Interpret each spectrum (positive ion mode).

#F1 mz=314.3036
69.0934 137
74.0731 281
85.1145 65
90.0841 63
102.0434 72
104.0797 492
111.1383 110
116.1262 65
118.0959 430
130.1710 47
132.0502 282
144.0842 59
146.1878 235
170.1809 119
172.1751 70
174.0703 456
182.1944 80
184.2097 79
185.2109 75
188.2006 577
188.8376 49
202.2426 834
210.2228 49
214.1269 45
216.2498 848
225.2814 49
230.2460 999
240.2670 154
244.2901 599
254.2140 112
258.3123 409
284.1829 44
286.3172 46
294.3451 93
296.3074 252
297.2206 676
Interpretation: Composition C19H40NO2+; not identified further. Eluted at 1003 s.

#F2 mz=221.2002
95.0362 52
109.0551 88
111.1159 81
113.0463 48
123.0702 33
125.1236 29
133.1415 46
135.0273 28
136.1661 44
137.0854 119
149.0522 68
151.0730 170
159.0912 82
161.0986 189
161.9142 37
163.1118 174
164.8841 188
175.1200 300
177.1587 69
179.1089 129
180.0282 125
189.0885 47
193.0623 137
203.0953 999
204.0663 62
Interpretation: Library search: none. No confident formula. Eluted at 834 s.

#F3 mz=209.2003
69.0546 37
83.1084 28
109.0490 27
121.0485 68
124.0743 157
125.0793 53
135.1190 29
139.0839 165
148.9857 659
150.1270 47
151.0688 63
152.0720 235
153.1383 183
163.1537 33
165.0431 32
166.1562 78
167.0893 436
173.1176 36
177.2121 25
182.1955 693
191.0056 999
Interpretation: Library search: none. No confident formula. Precursor loses C4H8 to 153.1383. Fragments with one fitting formula: 153.1383 C9H17N2+. Eluted at 1910 s.

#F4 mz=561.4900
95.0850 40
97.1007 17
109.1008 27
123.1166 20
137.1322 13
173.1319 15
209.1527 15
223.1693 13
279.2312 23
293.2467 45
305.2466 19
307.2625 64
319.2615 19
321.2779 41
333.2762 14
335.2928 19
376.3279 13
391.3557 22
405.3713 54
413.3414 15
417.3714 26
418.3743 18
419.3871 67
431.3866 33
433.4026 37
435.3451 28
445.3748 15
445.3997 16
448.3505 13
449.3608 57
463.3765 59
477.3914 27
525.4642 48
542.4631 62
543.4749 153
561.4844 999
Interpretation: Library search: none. No confident formula. Fragments with one fitting formula: 173.1319 C13H17+, 137.1322 C10H17+, 123.1166 C9H15+, 109.1008 C8H13+, 97.1007 C7H13+, 95.0850 C7H11+. Eluted at 755 s.

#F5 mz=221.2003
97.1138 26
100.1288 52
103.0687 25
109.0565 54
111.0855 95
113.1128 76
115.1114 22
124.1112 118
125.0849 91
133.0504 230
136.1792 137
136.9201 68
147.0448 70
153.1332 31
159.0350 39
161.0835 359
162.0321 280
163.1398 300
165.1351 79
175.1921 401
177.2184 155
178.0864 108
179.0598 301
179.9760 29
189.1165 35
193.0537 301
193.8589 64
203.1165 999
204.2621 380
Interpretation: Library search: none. No confident formula. Fragments with one fitting formula: 124.1112 C8H14N+. Eluted at 1880 s.

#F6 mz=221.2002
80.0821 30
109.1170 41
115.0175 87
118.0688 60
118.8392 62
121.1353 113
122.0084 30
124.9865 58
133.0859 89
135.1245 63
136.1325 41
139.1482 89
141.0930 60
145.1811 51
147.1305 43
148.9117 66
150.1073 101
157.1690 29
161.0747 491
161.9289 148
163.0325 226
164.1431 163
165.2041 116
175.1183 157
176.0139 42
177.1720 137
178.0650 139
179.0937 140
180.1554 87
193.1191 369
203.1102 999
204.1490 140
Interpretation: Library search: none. No confident formula. Fragments with one fitting formula: 164.1431 C11H18N+, 139.1482 C10H19+. Eluted at 2033 s.

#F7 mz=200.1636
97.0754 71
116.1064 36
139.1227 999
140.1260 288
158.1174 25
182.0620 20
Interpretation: Ion formula probably C11H22NO2+. This spectrum alone may not be enough to confirm it. Eluted at 1925 s.

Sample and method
Sample origin: Homo sapiens
MS platform: LTQ Velos ETD
Material: blood plasma
Method: LC-MS/MS lipidomics, positive mode
Clinical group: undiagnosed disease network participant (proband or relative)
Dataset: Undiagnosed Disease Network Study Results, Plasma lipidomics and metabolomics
